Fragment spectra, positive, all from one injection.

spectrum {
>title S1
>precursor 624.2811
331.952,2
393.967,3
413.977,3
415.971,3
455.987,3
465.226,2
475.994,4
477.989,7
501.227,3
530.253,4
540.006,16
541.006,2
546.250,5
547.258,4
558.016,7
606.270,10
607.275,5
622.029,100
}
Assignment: Best ion formula, uncertain: C35H38N5O6+. This ion alone may not settle the call. Much of the strong signal is not assigned to this ion. Retention 7.0 min.

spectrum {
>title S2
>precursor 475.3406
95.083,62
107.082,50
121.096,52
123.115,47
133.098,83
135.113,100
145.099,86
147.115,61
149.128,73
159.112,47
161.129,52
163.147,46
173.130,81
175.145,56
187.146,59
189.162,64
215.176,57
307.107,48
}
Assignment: Ion formula C29H47O5+; adduct and structure open. Much of the strong signal is not assigned to this ion. Retention 7.1 min.

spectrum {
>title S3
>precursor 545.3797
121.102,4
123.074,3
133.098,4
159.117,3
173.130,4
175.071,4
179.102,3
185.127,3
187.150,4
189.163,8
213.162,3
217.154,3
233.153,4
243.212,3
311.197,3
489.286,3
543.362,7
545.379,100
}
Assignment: Best ion formula, uncertain: C31H54NaO6+. Retention 7.1 min.

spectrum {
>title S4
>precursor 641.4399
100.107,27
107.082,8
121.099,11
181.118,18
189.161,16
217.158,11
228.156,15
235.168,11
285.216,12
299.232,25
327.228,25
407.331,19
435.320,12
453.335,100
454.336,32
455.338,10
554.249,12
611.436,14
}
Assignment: Fragments: 453.335 C30H45O3+, 407.331 C29H43O+, 235.168 C15H23O2+, 217.158 C15H21O+. C39H61O7+; most likely C39H60O7 as [M+H]+. No structure assigned. Much of the strong signal is not assigned to this ion. Retention 7.1 min.

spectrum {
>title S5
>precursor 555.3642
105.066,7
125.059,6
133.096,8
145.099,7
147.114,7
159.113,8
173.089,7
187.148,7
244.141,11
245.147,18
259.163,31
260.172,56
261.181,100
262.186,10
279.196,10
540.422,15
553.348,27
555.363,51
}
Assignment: Fragments with one fitting formula: 105.066 C3H9N2O2+. Retention 6.9 min.

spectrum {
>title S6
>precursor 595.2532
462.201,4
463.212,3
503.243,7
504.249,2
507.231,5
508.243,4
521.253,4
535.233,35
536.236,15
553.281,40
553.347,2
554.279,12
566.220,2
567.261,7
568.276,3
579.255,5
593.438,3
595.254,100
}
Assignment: C34H35N4O6+; most likely C34H34N4O6 as [M+H]+. No structure assigned. Retention 7.0 min.

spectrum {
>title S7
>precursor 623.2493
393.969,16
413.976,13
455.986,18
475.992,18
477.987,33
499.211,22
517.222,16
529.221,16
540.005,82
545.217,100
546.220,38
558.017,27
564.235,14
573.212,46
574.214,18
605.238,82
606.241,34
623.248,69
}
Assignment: C35H35N4O7+; most likely C35H34N4O7 as [M+H]+. No structure assigned. Retention 6.8 min.

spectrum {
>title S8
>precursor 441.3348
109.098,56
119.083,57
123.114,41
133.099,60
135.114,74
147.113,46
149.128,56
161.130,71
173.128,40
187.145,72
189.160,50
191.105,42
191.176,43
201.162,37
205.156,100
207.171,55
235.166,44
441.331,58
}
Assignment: Fragments with one fitting formula: 149.128 C6H17N2O2+. Retention 7.1 min.

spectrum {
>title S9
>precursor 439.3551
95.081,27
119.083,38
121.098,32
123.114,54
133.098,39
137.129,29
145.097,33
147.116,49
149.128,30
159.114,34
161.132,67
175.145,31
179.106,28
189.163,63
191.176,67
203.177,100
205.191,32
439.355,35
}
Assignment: Ion formula C30H47O2+; adduct and structure open. Much of the strong signal is not assigned to this ion. Retention 7.2 min.

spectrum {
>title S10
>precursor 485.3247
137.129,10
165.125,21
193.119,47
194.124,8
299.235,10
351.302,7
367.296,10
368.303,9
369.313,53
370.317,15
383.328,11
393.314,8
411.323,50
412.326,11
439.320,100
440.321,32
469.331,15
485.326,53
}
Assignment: Ion formula C30H45O5+; adduct and structure open. A better scan would help confirm this. Retention 6.9 min.

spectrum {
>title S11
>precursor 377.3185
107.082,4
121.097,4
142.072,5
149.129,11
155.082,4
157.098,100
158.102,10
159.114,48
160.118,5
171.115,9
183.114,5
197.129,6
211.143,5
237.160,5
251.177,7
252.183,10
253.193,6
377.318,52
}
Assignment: Best ion formula, uncertain: C28H41+. A better scan would help confirm this. Much of the strong signal is not assigned to this ion. Retention 7.2 min.

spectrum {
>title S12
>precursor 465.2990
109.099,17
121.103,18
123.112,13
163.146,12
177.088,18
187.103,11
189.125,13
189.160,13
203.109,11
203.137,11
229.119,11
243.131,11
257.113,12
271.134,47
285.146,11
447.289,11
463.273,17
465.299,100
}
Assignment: Best ion formula, uncertain: C30H41O4+. A better scan would help confirm this. Much of the strong signal is not assigned to this ion. Retention 7.2 min.

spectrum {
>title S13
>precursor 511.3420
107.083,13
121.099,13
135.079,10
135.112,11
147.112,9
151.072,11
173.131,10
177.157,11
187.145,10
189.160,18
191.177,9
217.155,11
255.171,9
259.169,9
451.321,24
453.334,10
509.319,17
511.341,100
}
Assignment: Neutral losses: C2H4O2 to 451.321. Fragments with one fitting formula: 147.112 C6H15N2O2+. Retention 7.2 min.

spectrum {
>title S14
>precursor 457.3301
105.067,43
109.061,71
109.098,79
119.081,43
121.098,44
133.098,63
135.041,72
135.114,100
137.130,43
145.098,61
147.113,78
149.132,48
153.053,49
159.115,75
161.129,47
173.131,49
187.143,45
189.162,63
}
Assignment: Ion formula C29H45O4+; adduct and structure open. A better scan would help confirm this. Much of the strong signal is not assigned to this ion. Retention 7.1 min.

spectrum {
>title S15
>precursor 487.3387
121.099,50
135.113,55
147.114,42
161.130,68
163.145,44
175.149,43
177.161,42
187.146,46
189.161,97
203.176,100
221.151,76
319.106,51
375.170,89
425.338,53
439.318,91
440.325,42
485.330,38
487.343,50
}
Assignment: Best ion formula, uncertain: C30H47O5+. A better scan would help confirm this. Much of the strong signal is not assigned to this ion. Retention 6.9 min.

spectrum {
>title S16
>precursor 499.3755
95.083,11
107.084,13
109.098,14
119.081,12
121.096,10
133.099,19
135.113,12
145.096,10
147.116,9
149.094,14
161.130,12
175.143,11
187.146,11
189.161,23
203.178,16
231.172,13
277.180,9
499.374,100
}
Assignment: Fragments with one fitting formula: 119.081 C4H11N2O2+. Retention 7.0 min.

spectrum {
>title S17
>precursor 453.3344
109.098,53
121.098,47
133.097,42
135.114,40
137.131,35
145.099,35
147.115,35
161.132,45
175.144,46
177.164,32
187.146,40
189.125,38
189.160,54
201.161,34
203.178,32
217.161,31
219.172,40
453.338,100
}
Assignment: Ion formula C30H45O3+; adduct and structure open. Much of the strong signal is not assigned to this ion. Retention 7.0 min.

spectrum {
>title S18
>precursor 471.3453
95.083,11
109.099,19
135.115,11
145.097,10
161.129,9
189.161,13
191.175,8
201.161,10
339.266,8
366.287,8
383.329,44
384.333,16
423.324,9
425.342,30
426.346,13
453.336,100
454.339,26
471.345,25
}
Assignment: C30H47O4+; most likely C30H46O4 as [M+H]+. No structure assigned. A better scan would help confirm this. Retention 7.2 min.
Possible structures for C30H46O4 [M+H]+ (probability): enoxolone, CC1(C(=O)O)CCC2(C)CCC3(C)C(=CC(=O)C4C5(C)CCC(O)C(C)(C)C5CCC43C)C2C1: 0.23; Gypsogenin, CC1(C)CCC2(C(=O)O)CCC3(C)C(=CCC4C5(C)CCC(O)C(C)(C=O)C5CCC43C)C2C1: 0.05; Nigranoic acid, C=C(C)C1CCC2C3(C)CCC(C(C)CCC=C(C)C(=O)O)C3(C)CCC23CC13CCC(=O)O: 0.04; not listed: 0.68

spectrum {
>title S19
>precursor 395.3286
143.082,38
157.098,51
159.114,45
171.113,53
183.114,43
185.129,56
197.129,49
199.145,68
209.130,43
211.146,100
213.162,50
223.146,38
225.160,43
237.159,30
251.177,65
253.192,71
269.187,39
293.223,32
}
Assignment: Best ion formula, uncertain: C28H43O+. This ion alone may not settle the call. Much of the strong signal is not assigned to this ion. Retention 7.2 min.

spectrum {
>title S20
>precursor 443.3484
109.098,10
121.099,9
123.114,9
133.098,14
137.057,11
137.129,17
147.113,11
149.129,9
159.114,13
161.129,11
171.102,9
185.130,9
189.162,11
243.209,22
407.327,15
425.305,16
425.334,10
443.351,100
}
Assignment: Best ion formula, uncertain: C27H48NaO3+. A better scan would help confirm this. Retention 7.2 min.

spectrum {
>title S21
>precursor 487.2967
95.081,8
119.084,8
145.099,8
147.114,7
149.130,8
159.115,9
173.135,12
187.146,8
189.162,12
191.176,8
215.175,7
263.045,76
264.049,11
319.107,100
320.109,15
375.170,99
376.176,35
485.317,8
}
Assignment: C29H44O4P+; most likely C29H43O4P as [M+H]+. No structure assigned. Retention 6.8 min.

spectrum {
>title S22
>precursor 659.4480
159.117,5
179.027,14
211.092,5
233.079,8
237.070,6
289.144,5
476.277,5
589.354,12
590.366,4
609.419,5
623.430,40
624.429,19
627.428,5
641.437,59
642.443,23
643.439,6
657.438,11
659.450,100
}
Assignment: Assigned ions: 641.437 C37H62NaO7+, 289.144 C17H21O4+, 233.079 C11H14NaO4+, 159.117 C12H15+. Best ion formula, uncertain: C37H64NaO8+. Retention 7.0 min.

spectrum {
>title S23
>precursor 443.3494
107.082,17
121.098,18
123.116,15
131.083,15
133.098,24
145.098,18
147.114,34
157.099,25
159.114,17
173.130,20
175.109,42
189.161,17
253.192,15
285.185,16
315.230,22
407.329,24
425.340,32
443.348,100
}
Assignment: Formula candidates: C27H48NaO3+, score 0.26. Neutral losses: H2O to 425.340, 2 H2O to 407.329. Fragments with one fitting formula: 123.116 C9H15+, 107.082 C3H11N2O2+. Retention 6.9 min.

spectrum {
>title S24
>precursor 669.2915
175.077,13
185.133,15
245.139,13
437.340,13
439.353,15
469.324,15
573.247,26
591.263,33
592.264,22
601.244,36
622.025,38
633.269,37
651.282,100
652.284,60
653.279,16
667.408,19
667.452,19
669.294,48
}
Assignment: Best ion formula, uncertain: C37H41N4O8+. Retention 7.2 min.

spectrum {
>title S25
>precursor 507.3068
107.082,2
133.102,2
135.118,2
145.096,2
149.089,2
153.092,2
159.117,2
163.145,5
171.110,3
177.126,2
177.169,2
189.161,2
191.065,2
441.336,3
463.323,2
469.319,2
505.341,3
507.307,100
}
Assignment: Best ion formula, uncertain: C30H44NaO5+. Retention 6.9 min.

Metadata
Source: Atta texana
MS platform: maXis
Run details: method: C18 reversed phase LC, maXis Q-TOF, ESI positive; material: fungus garden; setting: fungus garden layer D; extract: dichloromethane-methanol (2:1)
Study: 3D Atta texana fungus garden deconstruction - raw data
